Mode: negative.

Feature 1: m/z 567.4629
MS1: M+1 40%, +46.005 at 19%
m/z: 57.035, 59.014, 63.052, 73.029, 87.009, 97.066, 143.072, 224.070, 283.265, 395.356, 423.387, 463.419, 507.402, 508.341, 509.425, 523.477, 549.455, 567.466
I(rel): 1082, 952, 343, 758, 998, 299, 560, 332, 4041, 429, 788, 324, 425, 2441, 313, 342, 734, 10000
ion: C3H5O-, C2H3O2-, -, C3H5O2-, C3H3O3-, C6H9O-, C7H11O3-, -, C18H35O2-, -, C27H51O3-, -, -, -, -, -, C34H61O5- (loss of H2O), C34H63O6- precursor
Assignment: The ion is C34H63O6-. This scan alone may not settle the call. tR 390 s. Collision energy 28.

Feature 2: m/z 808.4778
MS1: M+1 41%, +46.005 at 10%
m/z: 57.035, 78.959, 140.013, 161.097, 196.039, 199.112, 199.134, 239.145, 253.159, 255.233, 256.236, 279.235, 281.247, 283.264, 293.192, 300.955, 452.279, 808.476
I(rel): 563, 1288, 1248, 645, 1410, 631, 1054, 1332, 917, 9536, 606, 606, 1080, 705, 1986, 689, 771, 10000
ion: C3H5O-, O3P-, C2H7NO4P-, C11H13O-, C5H11NO5P-, -, C11H19O3-, C17H19O-, C18H21O-, C16H31O2-, -, -, -, C18H35O2-, C21H25O-, -, C21H43NO7P-, C43H71NO11P- precursor
Assignment: Ion formula probably C43H71NO11P-. This ion alone may not settle the call. tR 391 s. Collision energy 28.

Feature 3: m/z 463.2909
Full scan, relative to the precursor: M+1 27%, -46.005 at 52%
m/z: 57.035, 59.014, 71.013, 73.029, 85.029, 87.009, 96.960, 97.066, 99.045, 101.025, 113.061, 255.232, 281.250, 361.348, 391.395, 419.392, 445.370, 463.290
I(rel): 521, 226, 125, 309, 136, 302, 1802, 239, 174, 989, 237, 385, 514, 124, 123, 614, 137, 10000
ion: C3H5O-, C2H3O2-, C3H3O2-, C3H5O2-, C4H5O2-, C3H3O3-, -, C6H9O-, C5H7O2-, C4H5O3-, C6H9O2-, -, C18H33O2-, -, -, -, -, C23H43O9- precursor
Assignment: Ion formula probably C23H43O9-. This ion alone may not settle the call. tR 392 s. Collision energy 28.

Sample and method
Sample origin: Mus musculus
Instrument: Thermo Q Exactive HF hybrid Orbitrap
Study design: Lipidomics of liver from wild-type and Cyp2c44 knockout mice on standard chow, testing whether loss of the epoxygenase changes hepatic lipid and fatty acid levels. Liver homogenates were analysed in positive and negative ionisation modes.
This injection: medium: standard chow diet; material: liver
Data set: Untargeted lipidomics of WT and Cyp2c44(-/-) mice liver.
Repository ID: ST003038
